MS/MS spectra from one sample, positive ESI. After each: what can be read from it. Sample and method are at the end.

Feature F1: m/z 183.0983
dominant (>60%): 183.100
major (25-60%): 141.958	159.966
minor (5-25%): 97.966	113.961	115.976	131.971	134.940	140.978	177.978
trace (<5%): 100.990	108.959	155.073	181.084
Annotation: Likely inorganic or metal-containing ion. Confidence 0.80. Elutes at 1.4 min.

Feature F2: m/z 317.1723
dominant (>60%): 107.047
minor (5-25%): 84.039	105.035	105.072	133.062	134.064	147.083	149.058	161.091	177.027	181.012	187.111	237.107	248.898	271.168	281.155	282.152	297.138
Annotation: Tentative composition C17H26NaO4+. Confidence 0.84. Elutes at 3.2 min.

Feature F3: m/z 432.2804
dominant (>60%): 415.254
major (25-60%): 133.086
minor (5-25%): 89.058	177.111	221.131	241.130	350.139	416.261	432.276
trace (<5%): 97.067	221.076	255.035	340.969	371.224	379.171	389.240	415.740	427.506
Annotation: Tentatively Nonaethylene glycol, OCCOCCOCCOCCOCCOCCOCCOCCOCCO (C18H38O10, [M+NH4]+). This ion alone may not settle the call. Confidence 0.55. Elutes at 2.6 min.

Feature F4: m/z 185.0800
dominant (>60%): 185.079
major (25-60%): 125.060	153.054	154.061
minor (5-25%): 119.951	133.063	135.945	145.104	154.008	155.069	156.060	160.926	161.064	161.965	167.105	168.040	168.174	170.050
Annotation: Tentative composition C9H13O4+. Elutes at 2.2 min.

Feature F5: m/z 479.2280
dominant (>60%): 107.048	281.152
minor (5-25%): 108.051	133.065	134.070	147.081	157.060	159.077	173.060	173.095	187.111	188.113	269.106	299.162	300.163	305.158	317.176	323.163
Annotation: Tentatively OCC1OC(OC(CCc2ccc(O)cc2)CC(O)CCc2ccc(O)cc2)C(O)C(O)C1O or a related isomer (C25H34O9, [M+H]+). Confidence 0.51. Elutes at 3.2 min.
Candidates for C25H34O9 [M+H]+, with the chance of each: OCC1OC(OC(CCc2ccc(O)cc2)CC(O)CCc2ccc(O)cc2)C(O)C(O)C1O, p=32%; OCC1OC(OC(CCc2ccc(O)cc2)C(O)CCCc2ccc(O)cc2)C(O)C(O)C1O, p=4%; other, p=64%

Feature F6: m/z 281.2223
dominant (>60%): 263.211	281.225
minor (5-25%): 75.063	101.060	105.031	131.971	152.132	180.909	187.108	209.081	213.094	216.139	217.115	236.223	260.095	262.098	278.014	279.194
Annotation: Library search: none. Ranked ion formulas (unconfirmed): C16H29N2O2+, score 0.71. The first would be C16H28N2O2 as [M+H]+. Mass differences fit H2O to 263.211. Fragments with one fitting formula: 101.060 C5H9O2+. Elutes at 3.7 min.

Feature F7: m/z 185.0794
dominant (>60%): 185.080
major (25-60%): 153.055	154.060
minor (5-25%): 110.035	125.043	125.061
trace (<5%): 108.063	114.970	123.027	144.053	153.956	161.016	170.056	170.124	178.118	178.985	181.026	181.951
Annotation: The ion is C9H13O4+. This scan alone may not settle the call. Elutes at 2.2 min.

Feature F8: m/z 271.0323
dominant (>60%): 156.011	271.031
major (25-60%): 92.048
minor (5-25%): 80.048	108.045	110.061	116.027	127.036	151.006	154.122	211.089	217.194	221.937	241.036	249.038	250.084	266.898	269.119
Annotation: Likely sulfamethizole, Cc1nnc(NS(=O)(=O)c2ccc(N)cc2)s1 (C9H10N4O2S2, [M+H]+). Confidence 0.84. Elutes at 2.5 min.
Candidates for C9H10N4O2S2 [M+H]+, with the chance of each: sulfamethizole, Cc1nnc(NS(=O)(=O)c2ccc(N)cc2)s1, p=84%; other, p=16%

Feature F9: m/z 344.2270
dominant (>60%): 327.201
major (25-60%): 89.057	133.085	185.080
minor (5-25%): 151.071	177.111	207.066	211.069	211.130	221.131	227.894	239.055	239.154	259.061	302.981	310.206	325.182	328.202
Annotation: Tentatively heptaethylene glycol, OCCOCCOCCOCCOCCOCCOCCO (C14H30O8, [M+NH4]+). Confidence 0.61. Elutes at 2.3 min.
Candidates for C14H30O8 [M+NH4]+, with the chance of each: heptaethylene glycol, OCCOCCOCCOCCOCCOCCOCCO, p=61%; other, p=39%

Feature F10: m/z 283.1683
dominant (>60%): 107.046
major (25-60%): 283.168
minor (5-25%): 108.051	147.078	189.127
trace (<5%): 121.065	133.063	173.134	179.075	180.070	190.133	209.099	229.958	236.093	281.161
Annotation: Tentative composition C19H23O2+. This scan alone may not settle the call. Much of the strong signal is not assigned to this ion. Elutes at 4.3 min.

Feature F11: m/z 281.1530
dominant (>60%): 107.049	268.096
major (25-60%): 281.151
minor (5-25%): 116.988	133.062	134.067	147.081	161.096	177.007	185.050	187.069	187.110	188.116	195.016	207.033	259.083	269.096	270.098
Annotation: Tentative composition C19H21O2+. This scan alone may not settle the call. Elutes at 3.2 min.

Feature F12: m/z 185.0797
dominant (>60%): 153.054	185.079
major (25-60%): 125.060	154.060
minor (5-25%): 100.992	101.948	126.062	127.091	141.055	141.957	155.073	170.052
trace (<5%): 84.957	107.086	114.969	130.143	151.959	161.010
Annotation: [M+H]+ of C9H12O4; probably 3,4,5-Trimethoxyphenol, COc1cc(O)cc(OC)c1OC or a near isomer. Confidence 0.76. Elutes at 2.2 min.
Candidates for C9H12O4 [M+H]+, with the chance of each: 3,4,5-Trimethoxyphenol, COc1cc(O)cc(OC)c1OC, p=33%; 2,4,5-trimethoxyphenol, COc1cc(OC)c(OC)cc1O, p=15%; 2,3,5-trimethoxyphenol, COc1cc(O)c(OC)c(OC)c1, p=4%; 2,4,6-Trimethoxyphenol, COc1cc(OC)c(O)c(OC)c1, p=4%; other, p=44%

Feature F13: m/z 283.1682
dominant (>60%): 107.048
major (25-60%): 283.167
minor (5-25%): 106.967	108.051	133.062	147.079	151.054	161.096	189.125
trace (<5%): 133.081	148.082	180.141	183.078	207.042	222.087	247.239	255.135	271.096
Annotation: Tentative composition C19H23O2+. This scan alone may not settle the call. Much of the strong signal is not assigned to this ion. Elutes at 4.3 min.

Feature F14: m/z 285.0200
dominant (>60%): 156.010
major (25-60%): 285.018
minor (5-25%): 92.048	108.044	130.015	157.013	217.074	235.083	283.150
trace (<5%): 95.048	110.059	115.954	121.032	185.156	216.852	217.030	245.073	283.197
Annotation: Likely Sulfachloropyridazine, Nc1ccc(S(=O)(=O)Nc2ccc(Cl)nn2)cc1 (C10H9ClN4O2S, [M+H]+). Confidence 0.86. Elutes at 2.8 min.
Candidates for C10H9ClN4O2S [M+H]+, with the chance of each: Sulfachloropyridazine, Nc1ccc(S(=O)(=O)Nc2ccc(Cl)nn2)cc1, p=86%; Sulfaclozine, Nc1ccc(S(=O)(=O)Nc2cncc(Cl)n2)cc1, p=4%; other, p=10%

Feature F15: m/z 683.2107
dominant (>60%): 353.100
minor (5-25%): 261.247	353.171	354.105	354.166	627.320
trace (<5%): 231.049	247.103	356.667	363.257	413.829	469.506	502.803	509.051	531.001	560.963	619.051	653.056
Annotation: Tentative composition C36H36NaO12+. Confidence 0.60. Elutes at 4.6 min.

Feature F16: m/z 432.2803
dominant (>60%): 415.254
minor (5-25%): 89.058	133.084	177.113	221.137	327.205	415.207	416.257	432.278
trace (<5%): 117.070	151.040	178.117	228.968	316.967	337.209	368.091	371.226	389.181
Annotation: Tentatively Nonaethylene glycol, OCCOCCOCCOCCOCCOCCOCCOCCOCCO (C18H38O10, [M+NH4]+). This ion alone may not settle the call. Confidence 0.54. Elutes at 2.6 min.

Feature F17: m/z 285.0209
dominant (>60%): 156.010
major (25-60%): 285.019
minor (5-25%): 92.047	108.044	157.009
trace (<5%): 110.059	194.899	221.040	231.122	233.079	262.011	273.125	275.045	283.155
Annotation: Tentatively Sulfachloropyridazine, Nc1ccc(S(=O)(=O)Nc2ccc(Cl)nn2)cc1 (C10H9ClN4O2S, [M+H]+). Class: Benzene and substituted derivatives. This scan alone may not settle the call. Confidence 0.54. Elutes at 2.8 min.
Candidates for C10H9ClN4O2S [M+H]+, with the chance of each: Sulfachloropyridazine, Nc1ccc(S(=O)(=O)Nc2ccc(Cl)nn2)cc1, p=54%; Sulfaclozine, Nc1ccc(S(=O)(=O)Nc2cncc(Cl)n2)cc1, p=32%; other, p=14%

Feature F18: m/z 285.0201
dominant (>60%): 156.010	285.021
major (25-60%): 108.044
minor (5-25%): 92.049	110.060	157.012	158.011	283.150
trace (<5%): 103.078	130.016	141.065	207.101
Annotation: Likely Sulfachloropyridazine, Nc1ccc(S(=O)(=O)Nc2ccc(Cl)nn2)cc1 (C10H9ClN4O2S, [M+H]+). Confidence 0.88. Elutes at 2.8 min.
Candidates for C10H9ClN4O2S [M+H]+, with the chance of each: Sulfachloropyridazine, Nc1ccc(S(=O)(=O)Nc2ccc(Cl)nn2)cc1, p=88%; Sulfaclozine, Nc1ccc(S(=O)(=O)Nc2cncc(Cl)n2)cc1, p=4%; other, p=8%

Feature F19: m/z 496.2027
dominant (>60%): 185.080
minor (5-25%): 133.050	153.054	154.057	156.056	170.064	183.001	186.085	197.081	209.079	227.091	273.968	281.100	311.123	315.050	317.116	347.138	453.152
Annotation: Tentatively Kelampayoside A, COc1cc(OC2OC(COC3OCC(O)(CO)C3O)C(O)C(O)C2O)cc(OC)c1OC or a related isomer (C20H30O13, [M+NH4]+). Confidence 0.58. Elutes at 2.3 min.
Candidates for C20H30O13 [M+NH4]+, with the chance of each: COc1cc(OC2OC(COC3OCC(O)C(O)C3O)C(O)C(O)C2O)cc(OC)c1OC, p=14%; COc1cc(OC2OC(COC3OC(CO)C(O)C3O)C(O)C(O)C2O)cc(OC)c1OC, p=11%; Kelampayoside A, COc1cc(OC2OC(COC3OCC(O)(CO)C3O)C(O)C(O)C2O)cc(OC)c1OC, p=7%; other, p=68%

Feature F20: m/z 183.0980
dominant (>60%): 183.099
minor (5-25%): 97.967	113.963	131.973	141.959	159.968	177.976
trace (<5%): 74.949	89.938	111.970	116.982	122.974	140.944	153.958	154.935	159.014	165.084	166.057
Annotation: Likely inorganic or metal-containing ion. Confidence 0.80. Elutes at 1.4 min.

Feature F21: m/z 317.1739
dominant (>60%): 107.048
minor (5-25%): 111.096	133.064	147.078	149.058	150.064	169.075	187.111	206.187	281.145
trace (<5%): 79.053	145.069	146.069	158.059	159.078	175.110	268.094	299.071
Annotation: Tentative composition C19H25O4+. Elutes at 3.2 min.

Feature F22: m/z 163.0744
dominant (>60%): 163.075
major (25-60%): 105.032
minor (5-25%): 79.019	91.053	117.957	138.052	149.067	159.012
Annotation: The ion is C10H11O2+. This scan alone may not settle the call. Elutes at 3.9 min.

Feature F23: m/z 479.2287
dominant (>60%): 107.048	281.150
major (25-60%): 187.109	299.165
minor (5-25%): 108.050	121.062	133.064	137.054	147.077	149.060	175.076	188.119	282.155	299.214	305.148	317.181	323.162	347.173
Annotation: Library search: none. No confident formula. Mass differences fit C6H12O6 to 299.165. Elutes at 3.2 min.

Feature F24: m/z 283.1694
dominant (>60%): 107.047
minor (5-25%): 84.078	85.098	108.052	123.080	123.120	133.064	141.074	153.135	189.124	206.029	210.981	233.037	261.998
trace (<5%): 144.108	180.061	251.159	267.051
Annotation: Tentative composition C19H23O2+. This scan alone may not settle the call. Much of the strong signal is not assigned to this ion. Elutes at 4.3 min.

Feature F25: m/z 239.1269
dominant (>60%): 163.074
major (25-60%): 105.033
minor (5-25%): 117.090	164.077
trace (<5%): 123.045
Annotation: Tentative composition C13H19O4+. This scan alone may not settle the call. Elutes at 4.1 min.

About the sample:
Organism: Homo sapiens
Instrument: maXis impact HD
Preparation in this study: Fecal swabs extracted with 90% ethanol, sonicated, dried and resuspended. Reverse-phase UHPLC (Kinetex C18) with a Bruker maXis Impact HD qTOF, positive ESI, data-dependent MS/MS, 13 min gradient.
Extract: 90% ethanol-water
Material: stool (fecal swab)
Method: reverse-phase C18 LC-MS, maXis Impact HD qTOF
Project: American Gut Phase 1 - Metabolomics
